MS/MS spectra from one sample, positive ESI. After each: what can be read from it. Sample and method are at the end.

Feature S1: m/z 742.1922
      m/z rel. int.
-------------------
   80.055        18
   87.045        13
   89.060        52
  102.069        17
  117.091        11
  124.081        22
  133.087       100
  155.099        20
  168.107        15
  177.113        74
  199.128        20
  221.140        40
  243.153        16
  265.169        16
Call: Small ions: 89.060 C4H9O2+, 87.045 C4H7O2+. Often a marker: 89.060 (polyethylene glycol unit); isomers are possible. No formula scored well. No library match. RT = 4.2 min

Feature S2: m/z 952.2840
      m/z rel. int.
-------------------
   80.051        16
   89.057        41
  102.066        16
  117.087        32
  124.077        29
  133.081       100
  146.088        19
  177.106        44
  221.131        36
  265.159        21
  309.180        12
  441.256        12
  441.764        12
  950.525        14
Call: Small ions: 124.077 C7H10NO+, 102.066 C3H8N3O+. No formula scored well. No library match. RT = 4.4 min

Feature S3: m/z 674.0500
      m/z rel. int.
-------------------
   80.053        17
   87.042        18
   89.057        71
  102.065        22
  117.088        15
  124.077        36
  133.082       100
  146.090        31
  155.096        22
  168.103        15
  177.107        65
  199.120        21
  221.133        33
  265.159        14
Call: Small ions: 124.077 C7H10NO+, 102.065 C3H8N3O+. No formula scored well. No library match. RT = 4.4 min

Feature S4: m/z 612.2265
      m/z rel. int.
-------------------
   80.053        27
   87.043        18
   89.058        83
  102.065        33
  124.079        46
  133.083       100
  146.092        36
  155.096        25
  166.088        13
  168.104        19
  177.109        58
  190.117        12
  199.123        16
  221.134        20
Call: Small ions: 146.092 C5H12N3O2+, 102.065 C3H8N3O+, 87.043 C4H7O2+. No formula scored well. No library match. RT = 4.4 min

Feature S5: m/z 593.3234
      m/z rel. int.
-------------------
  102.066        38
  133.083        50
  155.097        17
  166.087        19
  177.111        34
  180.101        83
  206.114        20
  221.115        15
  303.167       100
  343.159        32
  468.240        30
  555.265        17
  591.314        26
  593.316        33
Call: No formula scored well. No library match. RT = 4.7 min

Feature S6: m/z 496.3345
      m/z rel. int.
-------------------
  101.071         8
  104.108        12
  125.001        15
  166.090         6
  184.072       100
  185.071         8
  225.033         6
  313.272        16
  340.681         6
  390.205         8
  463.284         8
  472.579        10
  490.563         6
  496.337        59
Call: Small ions: 104.108 C5H14NO+, 101.071 C4H9N2O+. No formula scored well. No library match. RT = 6.0 min

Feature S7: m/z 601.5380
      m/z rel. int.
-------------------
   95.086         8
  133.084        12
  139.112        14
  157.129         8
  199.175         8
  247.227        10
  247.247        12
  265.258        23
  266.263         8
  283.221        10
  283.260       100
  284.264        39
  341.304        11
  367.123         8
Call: Ion formula probably C36H73O6+. This scan alone may not settle the call. Much of the strong signal is not assigned to this ion. RT = 6.3 min

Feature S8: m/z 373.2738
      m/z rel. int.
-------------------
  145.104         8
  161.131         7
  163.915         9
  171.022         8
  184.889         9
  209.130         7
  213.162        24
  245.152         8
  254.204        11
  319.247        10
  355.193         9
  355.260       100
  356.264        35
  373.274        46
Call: Ion formula C24H37O3+; adduct and structure open. RT = 8.3 min

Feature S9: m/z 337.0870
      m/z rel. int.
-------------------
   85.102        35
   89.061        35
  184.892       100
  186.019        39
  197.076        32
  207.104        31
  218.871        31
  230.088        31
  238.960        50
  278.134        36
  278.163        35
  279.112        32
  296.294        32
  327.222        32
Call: Small ions: 89.061 C4H9O2+, 85.102 C6H13+. Often a marker: 89.061 (polyethylene glycol unit); isomers are possible. No formula scored well. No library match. RT = 9.1 min

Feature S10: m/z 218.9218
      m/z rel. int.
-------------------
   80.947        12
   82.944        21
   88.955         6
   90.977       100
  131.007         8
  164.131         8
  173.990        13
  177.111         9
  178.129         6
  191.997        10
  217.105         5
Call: Likely inorganic or metal-containing ion. RT = 9.8 min

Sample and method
Sample origin: Homo sapiens
Instrument: impact
Material: feces
Time: day 2
Clinical group: healthy
Extract: ethanol-water (9:1)
Method: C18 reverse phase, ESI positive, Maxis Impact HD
Study: Malawi Legume Study
